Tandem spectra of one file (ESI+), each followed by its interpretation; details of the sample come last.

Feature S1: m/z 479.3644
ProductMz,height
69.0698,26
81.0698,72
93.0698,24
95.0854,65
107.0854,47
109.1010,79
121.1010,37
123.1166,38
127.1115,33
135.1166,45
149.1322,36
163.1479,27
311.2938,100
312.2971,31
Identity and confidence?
Small ions: 163.1479 C12H19+, 149.1322 C11H17+, 135.1166 C10H15+, 127.1115 C8H15O+, 123.1166 C9H15+, 109.1010 C8H13+, 107.0854 C8H11+, 95.0854 C7H11+, 93.0698 C7H9+, 81.0698 C6H9+, 69.0698 C5H9+. Ranked ion formulas (unconfirmed): C29H52O3P+, score 0.12. Eluted at 549 s.

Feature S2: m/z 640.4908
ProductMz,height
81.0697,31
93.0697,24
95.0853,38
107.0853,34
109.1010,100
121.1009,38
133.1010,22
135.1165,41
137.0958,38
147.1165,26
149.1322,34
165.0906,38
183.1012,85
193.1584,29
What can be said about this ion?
Small ions: 149.1322 C11H17+, 147.1165 C11H15+, 137.0958 C9H13O+, 135.1165 C10H15+, 133.1010 C10H13+, 109.1010 C8H13+, 107.0853 C8H11+, 95.0853 C7H11+, 93.0697 C7H9+, 81.0697 C6H9+. Ranked ion formulas (unconfirmed): C40H66NO5+, score 0.47. Eluted at 596 s.

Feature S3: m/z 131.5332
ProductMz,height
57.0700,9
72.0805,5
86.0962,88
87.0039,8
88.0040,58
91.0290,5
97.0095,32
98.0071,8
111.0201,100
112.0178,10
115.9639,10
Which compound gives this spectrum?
No confident match or formula. Eluted at 595 s.

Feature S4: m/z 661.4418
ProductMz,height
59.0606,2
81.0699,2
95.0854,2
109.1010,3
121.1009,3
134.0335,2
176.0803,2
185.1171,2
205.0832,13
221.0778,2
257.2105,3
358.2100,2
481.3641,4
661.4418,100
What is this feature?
Ion formula probably C40H62NaO6+. This ion alone may not settle the call. Eluted at 579 s.
Fragment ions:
  661.4418 = precursor
  481.3641 = C30H50NaO3+
  358.2100 = C20H31NaO4+•
  257.2105 = C15H29O3+
  221.0778 = C10H14NaO4+
  205.0832 = C10H14NaO3+
  185.1171 = C10H17O3+
  109.1010 = C8H13+
  95.0854 = C7H11+
  81.0699 = C6H9+

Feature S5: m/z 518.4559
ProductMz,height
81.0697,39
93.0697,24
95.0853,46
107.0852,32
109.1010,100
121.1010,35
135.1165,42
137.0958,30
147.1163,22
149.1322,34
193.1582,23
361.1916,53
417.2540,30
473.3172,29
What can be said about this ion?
Likely formula C33H56O3 ([M+NH4]+, ion C33H60NO3+). A better scan would help confirm this. Eluted at 557 s.
Fragment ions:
  193.1582 = C13H21O+
  149.1322 = C11H17+
  147.1163 = C11H15+
  137.0958 = C9H13O+
  135.1165 = C10H15+
  109.1010 = C8H13+
  107.0852 = C8H11+
  95.0853 = C7H11+
  93.0697 = C7H9+
  81.0697 = C6H9+

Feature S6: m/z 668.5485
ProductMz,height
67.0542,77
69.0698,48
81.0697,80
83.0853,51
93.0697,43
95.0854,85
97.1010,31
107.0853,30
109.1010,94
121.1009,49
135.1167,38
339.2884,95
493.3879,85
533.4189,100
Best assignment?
Small ions: 135.1167 C10H15+, 109.1010 C8H13+, 107.0853 C8H11+, 97.1010 C7H13+, 95.0854 C7H11+, 93.0697 C7H9+, 83.0853 C6H11+, 81.0697 C6H9+, 69.0698 C5H9+, 67.0542 C5H7+. Eluted at 591 s.

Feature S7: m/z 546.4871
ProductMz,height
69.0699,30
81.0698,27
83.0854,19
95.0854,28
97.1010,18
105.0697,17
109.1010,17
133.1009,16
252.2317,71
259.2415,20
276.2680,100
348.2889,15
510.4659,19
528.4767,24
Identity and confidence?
A weak lead: Cer 35:3;O3, C35H65NO4, [M+H-H2O]+. Eluted at 568 s.
Fragment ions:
  528.4767 = C35H62NO2+ loss of H2O
  510.4659 = C35H60NO+ loss of 2 H2O
  348.2889 = C22H38NO2+
  276.2680 = C19H34N+
  259.2415 = C19H31+
  252.2317 = C16H30NO+
  133.1009 = C10H13+
  109.1010 = C8H13+
  105.0697 = C8H9+
  97.1010 = C7H13+
  95.0854 = C7H11+
  83.0854 = C6H11+
  81.0698 = C6H9+
  69.0699 = C5H9+

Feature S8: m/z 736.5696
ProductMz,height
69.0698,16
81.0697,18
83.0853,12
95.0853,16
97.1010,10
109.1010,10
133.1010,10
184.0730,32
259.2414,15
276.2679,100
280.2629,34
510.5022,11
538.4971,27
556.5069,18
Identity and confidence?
Precursor loses C6H12O6 to 556.5069. Small ions: 133.1010 C10H13+, 109.1010 C8H13+, 97.1010 C7H13+, 95.0853 C7H11+, 83.0853 C6H11+, 81.0697 C6H9+, 69.0698 C5H9+. Eluted at 599 s.

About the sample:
Species: Alternaria
Acquired on: Q Exactive
Material: fungal culture extract
Extract: ethyl acetate
Method: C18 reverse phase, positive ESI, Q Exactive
Time: 3 weeks
Study: Chemical and Genetic Fungal Diversity
MassIVE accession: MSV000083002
